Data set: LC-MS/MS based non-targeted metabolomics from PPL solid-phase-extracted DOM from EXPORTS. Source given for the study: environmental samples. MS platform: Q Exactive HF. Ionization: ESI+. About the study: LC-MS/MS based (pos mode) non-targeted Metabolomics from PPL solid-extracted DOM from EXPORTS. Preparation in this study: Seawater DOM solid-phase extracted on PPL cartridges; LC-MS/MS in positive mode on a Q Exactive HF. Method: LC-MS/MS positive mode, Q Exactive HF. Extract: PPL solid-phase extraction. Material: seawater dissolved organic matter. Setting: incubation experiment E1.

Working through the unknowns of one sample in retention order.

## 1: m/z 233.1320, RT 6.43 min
72.045  27 C3H6NO+ (loss of C7H15NOS)
100.076  100 C5H10NO+ (loss of C5H11NOS)
105.070  6 C8H9+ (loss of C2H12N2O2S)
107.086  3
119.086  6 C9H11+ (loss of CH10N2O2S)
131.086  8 C10H11+ (loss of H10N2O2S)
133.102  5 C10H13+ (loss of H8N2O2S)
145.101  14
149.096  4 C10H13O+ (loss of H8N2OS)
159.081  7
159.117  11
163.076  4
171.117  3
173.096  12
173.133  25
177.091  4
187.112  8
187.147  8
191.107  6
205.123  4
215.107  6
215.143  4
Interpretation: Ion formula probably C10H21N2O2S+. A better scan would help confirm this. Confidence 0.70.

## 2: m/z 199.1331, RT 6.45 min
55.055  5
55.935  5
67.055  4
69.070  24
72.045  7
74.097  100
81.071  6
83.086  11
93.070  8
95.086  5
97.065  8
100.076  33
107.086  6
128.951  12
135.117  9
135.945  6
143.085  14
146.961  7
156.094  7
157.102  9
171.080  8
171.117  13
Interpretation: The ion is C11H19O3+. A better scan would help confirm this. Much of the strong signal is not assigned to this ion.

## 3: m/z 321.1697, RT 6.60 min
95.086  11 C7H11+
107.086  13 C8H11+
119.086  12 C9H11+
121.101  11 C9H13+
133.102  12 C10H13+ (loss of C8H12O5)
145.102  14 C11H13+ (loss of C7H12O5)
147.117  14 C11H15+ (loss of C7H10O5)
157.101  10 C12H13+ (loss of C6H12O5)
159.081  10 C11H11O+ (loss of C7H14O4)
159.117  11 C12H15+ (loss of C6H10O5)
161.096  10 C11H13O+ (loss of C7H12O4)
171.117  12 C13H15+ (loss of C5H10O5)
173.096  10 C12H13O+ (loss of C6H12O4)
173.133  11 C13H17+ (loss of C5H8O5)
187.112  12 C13H15O+ (loss of C5H10O4)
215.143  11 C15H19O+ (loss of C3H6O4)
229.159  11 C16H21O+ (loss of C2H4O4)
257.154  19 C17H21O2+ (loss of CH2O2 + H2O)
261.148  11
275.165  15 C17H23O3+ (loss of CH2O2)
279.095  100
303.157  16
Interpretation: Ion C18H25O5+, likely [M+H]+ of C18H24O5; structure open. Confidence 0.92.

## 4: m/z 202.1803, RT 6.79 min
57.071  20 C4H9+ (loss of C7H15NO2)
62.061  100 C2H8NO+ (loss of C9H16O)
67.055  3
71.086  24 C5H11+ (loss of C6H13NO2)
81.071  8 C6H9+ (loss of C5H15NO2)
123.117  4 C9H15+ (loss of C2H9NO2)
141.128  7 C9H17O+ (loss of C2H7NO)
184.170  5 C11H22NO+ (loss of H2O)
185.154  12 C11H21O2+ (loss of NH3)
187.100  2
202.181  5 C11H24NO2+ (precursor)
Interpretation: Tentatively N-(2-hydroxyethyl)nonanamide, CCCCCCCCC(=O)NCCO (C11H23NO2, [M+H]+). Class: Organonitrogen compounds. Confidence 0.68.
Structure candidates for C11H23NO2 [M+H]+, most likely first: N-(2-hydroxyethyl)nonanamide, CCCCCCCCC(=O)NCCO (0.68); other (0.32)

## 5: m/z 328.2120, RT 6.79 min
57.071  9 C4H9+
74.097  100 C4H12N+
105.034  14 C7H5O+
132.944  2
190.132  2
247.953  4
303.315  3
Interpretation: Ion formula probably C17H30NO5+. Confidence 0.85.

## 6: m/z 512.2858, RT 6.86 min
57.071  9 C4H9+
73.029  5 C3H5O2+
74.097  100 C4H12N+
109.102  3
181.123  12 C11H17O2+
225.112  6 C12H17O4+
283.169  7
301.181  2
311.163  3
345.207  6 C21H29O4+ (loss of C5H13NO5)
373.204  9
512.287  11 C26H42NO9+ (precursor)
Interpretation: Ion formula probably C26H42NO9+. This ion alone may not settle the call. Confidence 0.85.

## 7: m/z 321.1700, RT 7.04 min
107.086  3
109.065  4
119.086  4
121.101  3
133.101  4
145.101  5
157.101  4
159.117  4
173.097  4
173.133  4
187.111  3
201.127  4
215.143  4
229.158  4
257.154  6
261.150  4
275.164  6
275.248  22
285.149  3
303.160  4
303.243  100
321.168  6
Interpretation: Ion C18H25O5+, likely [M+H]+ of C18H24O5; structure open. Much of the strong signal is not assigned to this ion.

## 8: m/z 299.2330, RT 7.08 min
55.055  6 C4H7+
57.071  16 C4H9+
72.045  100 C3H6NO+
81.070  6 C6H9+
101.097  6 C6H13O+ (loss of C10H18N2O2)
105.070  6 C8H9+ (loss of C8H22N2O3)
155.085  7 C12H11+ (loss of C4H20N2O3)
157.101  9 C12H13+ (loss of C4H18N2O3)
169.101  6
183.117  7
209.132  6
210.186  22 C13H24NO+ (loss of C3H7NO2)
211.111  7
218.969  10
225.128  8
236.201  8
239.143  7
253.159  11
254.211  13
271.168  6
271.237  16
282.207  13 C16H28NO3+ (loss of NH3)
Interpretation: Ion formula probably C16H31N2O3+. Confidence 0.77.

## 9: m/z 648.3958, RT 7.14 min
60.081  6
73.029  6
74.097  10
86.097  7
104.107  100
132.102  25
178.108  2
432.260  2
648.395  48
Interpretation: Low-mass fragments fit 132.102 C6H14NO2+, 104.107 C5H14NO+, 86.097 C5H12N+, 74.097 C4H12N+, 73.029 C3H5O2+. Possible markers: 104.107 (choline). Tentative formulas, best first: C32H58NO12+ (78% of fragment height).

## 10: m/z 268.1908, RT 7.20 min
67.055  27 C5H7+
69.071  13 C5H9+ (loss of C10H17NO3)
74.097  7 C4H12N+ (loss of C11H14O3)
77.908  5
91.055  8 C7H7+ (loss of C8H19NO3)
95.086  9 C7H11+ (loss of C8H15NO3)
96.081  52 C6H10N+ (loss of C9H16O3)
98.097  14 C6H12N+ (loss of C9H14O3)
109.102  15 C8H13+ (loss of C7H13NO3)
114.092  28 C6H12NO+ (loss of C9H14O2)
119.085  12 C9H11+ (loss of C6H15NO3)
126.092  17 C7H12NO+ (loss of C8H14O2)
137.096  100 C9H13O+ (loss of C6H13NO2)
221.904  12
232.171  6 C15H22NO+ (loss of 2 H2O)
250.180  85
Interpretation: Ion C15H26NO3+, likely [M+H]+ of C15H25NO3; structure open. Confidence 0.85.
Structure candidates for C15H25NO3 [M+H]+, most likely first: 2-[1-[(2-oxoazepan-1-yl)methyl]cyclohexyl]acetic acid, O=C(O)CC1(CN2CCCCCC2=O)CCCCC1 (0.31); other (0.69)

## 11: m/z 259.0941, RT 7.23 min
105.070  8 C8H9+ (loss of C5H7NaO4)
107.086  7 C8H11+ (loss of C5H5NaO4)
143.085  15 C11H11+ (loss of C2H5NaO4)
145.101  13 C11H13+ (loss of C2H3NaO4)
157.101  29 C12H13+ (loss of CH3NaO4)
159.117  9
171.117  35
173.132  9
185.096  11
185.133  22
195.115  8
199.074  13 C11H12NaO2+ (loss of C2H4O2)
199.111  16
199.148  19
213.090  14 C12H14NaO2+ (loss of CH2O2)
213.127  21
213.163  14
217.122  9
231.139  8
241.123  13
241.158  9
259.094  100 C13H16NaO4+ (precursor)
Interpretation: Ion C13H16NaO4+, likely [M+Na]+ of C13H16O4; structure open. Confidence 0.76.

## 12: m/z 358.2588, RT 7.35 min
54.928  6
57.071  16 C4H9+
74.097  100 C4H12N+
78.883  5
115.003  6 C4H3O4+
218.093  28
241.236  10
276.915  5
303.322  8
Interpretation: Ion formula probably C19H36NO5+. Confidence 0.68.

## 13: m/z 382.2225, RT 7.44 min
57.071  15 C4H9+
74.097  78
81.070  11 C6H9+
109.065  7 C7H9O+
125.060  13 C7H9O2+
133.101  6 C10H13+
139.075  14 C8H11O2+
147.117  12 C11H15+
161.133  9 C12H17+
195.138  13 C12H19O2+ (loss of C8H13NO4)
217.123  12 C14H17O2+ (loss of C6H15NO4)
218.172  21
273.185  26 C18H25O2+ (loss of C2H7NO4)
283.169  14
291.196  25 C18H27O3+ (loss of C2H5NO3)
301.180  30
303.334  7
319.191  21 C19H27O4+ (loss of CH5NO2)
329.173  7
337.164  7
347.185  100
365.194  18
Interpretation: The ion is C20H32NO6+. Confidence 1.00.

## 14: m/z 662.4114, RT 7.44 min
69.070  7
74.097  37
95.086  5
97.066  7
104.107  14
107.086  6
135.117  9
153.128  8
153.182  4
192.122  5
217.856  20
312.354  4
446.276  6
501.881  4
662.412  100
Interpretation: Low-mass fragments fit 153.128 C10H17O+, 135.117 C10H15+, 107.086 C8H11+, 104.107 C5H14NO+, 97.066 C6H9O+, 95.086 C7H11+, 69.070 C5H9+. Possible markers: 104.107 (choline).

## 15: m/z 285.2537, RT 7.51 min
71.086  9 C5H11+
83.050  3
85.065  6 C5H9O+
87.045  3
88.113  25 C5H14N+ (loss of C11H19NO2)
95.086  3
152.142  3
157.101  3
169.102  3
170.154  96 C10H20NO+ (loss of C6H13NO)
183.117  3
197.096  3
197.133  3
197.164  6
198.149  100 C11H20NO2+ (loss of C5H13N)
225.128  3
226.217  4 C14H28NO+ (loss of C2H5NO)
239.143  4
240.232  26
243.137  3
267.138  3
285.254  7 C16H33N2O2+ (precursor)
Interpretation: [M+H]+ of C16H32N2O2; a weak lead is N,N'-dipentylhexanediamide, CCCCCNC(=O)CCCCC(=O)NCCCCC or something close to it. Class: Fatty Acyls. Confidence 0.51.
Structure candidates for C16H32N2O2 [M+H]+, most likely first: N,N'-dipentylhexanediamide, CCCCCNC(=O)CCCCC(=O)NCCCCC (0.41); other (0.59)
